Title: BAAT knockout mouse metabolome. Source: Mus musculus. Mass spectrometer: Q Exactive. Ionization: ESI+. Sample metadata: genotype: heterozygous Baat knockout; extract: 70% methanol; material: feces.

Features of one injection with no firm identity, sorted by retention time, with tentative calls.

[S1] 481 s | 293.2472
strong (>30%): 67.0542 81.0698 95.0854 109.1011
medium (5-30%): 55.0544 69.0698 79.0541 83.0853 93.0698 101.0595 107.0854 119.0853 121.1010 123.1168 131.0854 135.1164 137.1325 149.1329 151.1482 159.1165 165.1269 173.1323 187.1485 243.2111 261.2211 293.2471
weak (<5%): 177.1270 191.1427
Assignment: Peaks explained: 95.0854 C7H11+, 81.0698 C6H9+, 67.0542 C5H7+. Tentatively the lipid FA 18:3 methyl ester (C19H32O2, [M+H]+).

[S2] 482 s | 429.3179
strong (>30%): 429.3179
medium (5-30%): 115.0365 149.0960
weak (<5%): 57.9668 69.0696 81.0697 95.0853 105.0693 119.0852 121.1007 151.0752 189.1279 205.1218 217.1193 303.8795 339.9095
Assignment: Main product ions: 151.0752 C9H11O2+, 149.0960 C10H13O+, 115.0365 C3H8NaO3+, 95.0853 C7H11+, 81.0697 C6H9+, 69.0696 C5H9+. C22H46NaO6+; most likely C22H46O6 as [M+Na]+. No structure assigned.

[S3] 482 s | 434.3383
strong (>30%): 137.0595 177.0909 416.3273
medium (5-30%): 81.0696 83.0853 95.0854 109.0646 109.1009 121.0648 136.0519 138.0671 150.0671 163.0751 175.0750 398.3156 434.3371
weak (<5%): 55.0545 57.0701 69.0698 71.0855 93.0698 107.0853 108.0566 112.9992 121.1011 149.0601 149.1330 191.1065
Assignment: Losses from the precursor: H2O to 416.3273. Ranked ion formulas (unconfirmed): C25H44N3O3+, score 0.65. If right, neutral C25H43N3O3, [M+H]+. Assuming C25H44N3O3+: fragment formulas: 416.3273 C25H42N3O2+, 398.3156 C25H40N3O+, 177.0909 C11H13O2+, 137.0595 C8H9O2+, 121.0648 C8H9O+, 81.0696 C6H9+.

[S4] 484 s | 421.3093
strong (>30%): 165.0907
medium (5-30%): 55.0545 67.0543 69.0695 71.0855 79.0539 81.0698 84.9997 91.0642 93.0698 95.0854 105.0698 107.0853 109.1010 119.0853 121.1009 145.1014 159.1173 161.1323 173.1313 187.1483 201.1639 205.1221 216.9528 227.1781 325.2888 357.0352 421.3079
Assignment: Assigned ions: 205.1221 C13H17O2+, 165.0907 C10H13O2+, 93.0698 C7H9+, 81.0698 C6H9+. Ion formula probably C29H41O2+.
Ranked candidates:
CC(C)=CCCC(C)=CC=CC(C)=CC=CC1(C)CCc2c(C)c(O)c(C)c(C)c2O1 as [M+H]+, p=19%
COc1cc(C)c(OC)c(CC=C(C)CC(O)C=C(C)CCC=C(C)C(O)CC=C(C)C)c1 as [M+H-2H2O]+ (in silico), p=5%
CC(=CCCC(C)=CCCC1(C)CCc2c(C)c(O)c(C)c(C)c2O1)CCC=C(CO)CO as [M+H-2H2O]+, p=3%
other, p=73%

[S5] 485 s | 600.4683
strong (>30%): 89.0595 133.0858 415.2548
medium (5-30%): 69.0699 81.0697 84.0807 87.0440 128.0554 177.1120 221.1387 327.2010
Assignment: Assigned ions: 415.2548 C18H39O10+, 177.1120 C8H17O4+, 133.0858 C6H13O3+, 89.0595 C4H9O2+. [M+NH4]+ of C30H62O10; probably Polidocanol, CCCCCCCCCCCCOCCOCCOCCOCCOCCOCCOCCOCCOCCO or a near isomer. Likely class: Organooxygen compounds.
Ranked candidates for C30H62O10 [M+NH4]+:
Polidocanol, CCCCCCCCCCCCOCCOCCOCCOCCOCCOCCOCCOCCOCCO, p=84%
other, p=16%

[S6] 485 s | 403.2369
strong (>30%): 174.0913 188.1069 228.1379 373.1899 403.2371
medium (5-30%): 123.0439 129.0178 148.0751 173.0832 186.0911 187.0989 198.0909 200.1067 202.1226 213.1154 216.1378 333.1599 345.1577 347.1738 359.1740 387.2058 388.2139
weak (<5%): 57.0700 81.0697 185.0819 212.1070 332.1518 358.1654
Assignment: Losses from the precursor: C4H8 to 347.1738. Ranked ion formulas (unconfirmed): C26H31N2O2+, score 0.77. If right, neutral C26H30N2O2, [M+H]+. Assuming C26H31N2O2+: fragment formulas: 373.1899 C24H25N2O2+, 228.1379 C15H18NO+, 188.1069 C12H14NO+.

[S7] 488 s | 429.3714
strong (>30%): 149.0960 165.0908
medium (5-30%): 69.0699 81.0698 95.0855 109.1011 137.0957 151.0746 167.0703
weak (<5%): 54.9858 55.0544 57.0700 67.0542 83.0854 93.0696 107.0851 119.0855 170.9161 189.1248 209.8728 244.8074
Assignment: Peaks explained: 165.0908 C10H13O2+, 149.0960 C10H13O+, 137.0957 C9H13O+. C29H49O2+; most likely C29H48O2 as [M+H]+. No structure assigned.
Ranked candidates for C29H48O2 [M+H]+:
Cc1c(C)c2c(c(C)c1O)CCC(C)(C=CCC(C)CCCC(C)CCCC(C)C)O2, p=29%
CCCCCCCCCCCCCC=CCC1(C)CCc2c(C)c(O)c(C)c(C)c2O1, p=3%
C=C(C)C(CCC(C)CCCC(C)C)CCC1(C)CCc2c(C)c(O)c(C)c(C)c2O1, p=3%
other, p=65%

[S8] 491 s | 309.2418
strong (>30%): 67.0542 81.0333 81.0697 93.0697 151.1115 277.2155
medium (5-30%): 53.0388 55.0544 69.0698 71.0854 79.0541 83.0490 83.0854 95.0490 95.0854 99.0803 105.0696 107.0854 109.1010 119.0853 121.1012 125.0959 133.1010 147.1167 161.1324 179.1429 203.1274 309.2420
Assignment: Losses from the precursor: CH4O to 277.2155. Main product ions: 277.2155 C18H29O2+, 151.1115 C10H15O+, 93.0697 C7H9+, 81.0697 C6H9+, 81.0333 C5H5O+, 67.0542 C5H7+. Tentatively the lipid FA 18:3;O methyl ester (C19H32O3, [M+H]+).

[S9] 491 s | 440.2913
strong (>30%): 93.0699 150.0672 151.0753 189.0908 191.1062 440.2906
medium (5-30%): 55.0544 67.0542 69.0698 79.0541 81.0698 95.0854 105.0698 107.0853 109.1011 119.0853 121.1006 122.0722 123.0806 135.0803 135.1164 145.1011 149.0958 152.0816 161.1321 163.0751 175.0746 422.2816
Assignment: Losses from the precursor: H2O to 422.2816. Ranked ion formulas (unconfirmed): C24H43NO4P+, score 0.79; C26H38N3O3+, score 0.19. If right, neutral C24H42NO4P, [M+H]+. Assuming C24H43NO4P+: assigned ions: 422.2816 C24H41NO3P+, 121.1006 C9H13+, 93.0699 C7H9+, 81.0698 C6H9+.

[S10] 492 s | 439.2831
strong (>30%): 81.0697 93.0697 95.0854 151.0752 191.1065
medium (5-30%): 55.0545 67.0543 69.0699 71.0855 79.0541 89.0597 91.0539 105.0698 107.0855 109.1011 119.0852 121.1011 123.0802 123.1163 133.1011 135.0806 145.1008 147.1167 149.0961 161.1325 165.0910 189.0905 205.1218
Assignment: Main product ions: 191.1065 C12H15O2+, 151.0752 C9H11O2+, 107.0855 C8H11+, 95.0854 C7H11+, 93.0697 C7H9+, 81.0697 C6H9+. Ion formula probably C28H39O4+.

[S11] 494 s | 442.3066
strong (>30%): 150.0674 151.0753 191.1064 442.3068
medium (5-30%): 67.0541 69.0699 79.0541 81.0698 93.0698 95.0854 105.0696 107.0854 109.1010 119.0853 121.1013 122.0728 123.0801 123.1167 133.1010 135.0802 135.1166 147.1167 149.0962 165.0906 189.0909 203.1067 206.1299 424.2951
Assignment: Losses from the precursor: H2O to 424.2951. Ranked ion formulas (unconfirmed): C24H45NO4P+, score 0.51; C26H40N3O3+, score 0.18. If right, neutral C24H44NO4P, [M+H]+. Assuming C24H45NO4P+: fragments: 109.1010 C8H13+, 95.0854 C7H11+, 93.0698 C7H9+, 81.0698 C6H9+.

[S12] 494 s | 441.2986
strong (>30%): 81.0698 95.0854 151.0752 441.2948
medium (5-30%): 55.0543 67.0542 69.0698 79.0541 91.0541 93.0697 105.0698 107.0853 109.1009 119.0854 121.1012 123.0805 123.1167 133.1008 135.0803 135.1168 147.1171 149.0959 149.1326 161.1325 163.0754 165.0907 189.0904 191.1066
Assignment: Assigned ions: 191.1066 C12H15O2+, 151.0752 C9H11O2+, 95.0854 C7H11+, 81.0698 C6H9+. Ion formula probably C28H41O4+. Likely class: Prenol lipids.
Ranked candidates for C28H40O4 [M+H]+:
13'-carboxy-gamma-tocotrienol, CC(=CCCC(C)=CCCC1(C)CCc2cc(O)c(C)c(C)c2O1)CCC=C(C)C(=O)O, p=33%
CC(=CCCC1(C)CCc2cc(O)cc(C)c2O1)CCC=C(C)CC(C)C=C(C)C(=O)O, p=5%
CC(=CCCC(C)=CCCC1(C)CCc2c(C)c(O)cc(C)c2O1)CCC=C(C)C(=O)O, p=3%
other, p=59%

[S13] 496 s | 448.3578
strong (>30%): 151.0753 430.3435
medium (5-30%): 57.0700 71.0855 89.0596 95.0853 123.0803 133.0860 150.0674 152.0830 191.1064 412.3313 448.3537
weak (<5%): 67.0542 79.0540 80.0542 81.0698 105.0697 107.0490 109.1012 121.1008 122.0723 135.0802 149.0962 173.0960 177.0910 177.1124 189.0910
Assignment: Fragments with one fitting formula: 123.0803 C8H11O+, 95.0853 C7H11+, 89.0596 C4H9O2+, 71.0855 C5H11+, 57.0700 C4H9+.

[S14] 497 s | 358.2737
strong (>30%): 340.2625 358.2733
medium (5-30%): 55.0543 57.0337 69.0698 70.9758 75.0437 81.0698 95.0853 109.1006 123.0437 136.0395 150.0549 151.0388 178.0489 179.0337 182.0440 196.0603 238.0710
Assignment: Losses from the precursor: H2O to 340.2625. The ion is C23H36NO2+. A better scan would help confirm this.
Ranked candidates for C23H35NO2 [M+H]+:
Anandin A, CC(C)C(C)C=CC(C)C1CCC2C3=CC(=O)N(CCO)C3=CCC21C, p=20%
other, p=80%

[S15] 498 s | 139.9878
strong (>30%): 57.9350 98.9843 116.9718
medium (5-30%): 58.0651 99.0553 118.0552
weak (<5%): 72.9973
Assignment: Reads as inorganic or metal-containing ion. A better scan would help confirm this.

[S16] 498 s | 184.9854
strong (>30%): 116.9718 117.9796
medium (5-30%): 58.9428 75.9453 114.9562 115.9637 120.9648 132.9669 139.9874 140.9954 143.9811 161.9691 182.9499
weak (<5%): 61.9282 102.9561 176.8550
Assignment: Reads as inorganic or metal-containing ion.

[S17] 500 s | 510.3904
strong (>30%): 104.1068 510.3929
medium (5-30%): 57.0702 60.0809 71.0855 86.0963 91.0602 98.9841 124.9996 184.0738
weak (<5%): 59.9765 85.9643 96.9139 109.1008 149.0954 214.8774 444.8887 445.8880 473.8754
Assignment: Fragments: 104.1068 C5H14NO+, 86.0963 C5H12N+. C26H57NO6P+; most likely C26H56NO6P as [M+H]+. No structure assigned.

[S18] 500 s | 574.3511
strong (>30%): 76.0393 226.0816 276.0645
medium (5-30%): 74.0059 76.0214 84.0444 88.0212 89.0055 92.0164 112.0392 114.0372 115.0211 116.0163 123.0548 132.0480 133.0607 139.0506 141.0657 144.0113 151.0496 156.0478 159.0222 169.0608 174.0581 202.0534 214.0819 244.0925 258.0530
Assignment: Fragments with one fitting formula: 141.0657 C6H9N2O2+, 139.0506 C6H7N2O2+, 112.0392 C5H6NO2+, 84.0444 C4H6NO+, 76.0393 C2H6NO2+.

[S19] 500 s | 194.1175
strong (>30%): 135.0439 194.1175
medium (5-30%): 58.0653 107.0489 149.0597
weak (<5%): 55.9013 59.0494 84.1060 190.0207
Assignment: Losses from the precursor: C3H9N to 135.0439. Fragments: 135.0439 C8H7O2+, 107.0489 C7H7O+, 58.0653 C3H8N+. [M]+ of C11H16NO2; best candidate, uncertain: (4-carboxyphenyl)methyl-trimethylazanium, C[N+](C)(C)Cc1ccc(C(=O)O)cc1.
Ranked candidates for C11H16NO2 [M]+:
(4-carboxyphenyl)methyl-trimethylazanium, C[N+](C)(C)Cc1ccc(C(=O)O)cc1, p=57%
(3-carboxyphenyl)methyl-trimethylazanium, C[N+](C)(C)Cc1cccc(C(=O)O)c1, p=6%
other, p=37%
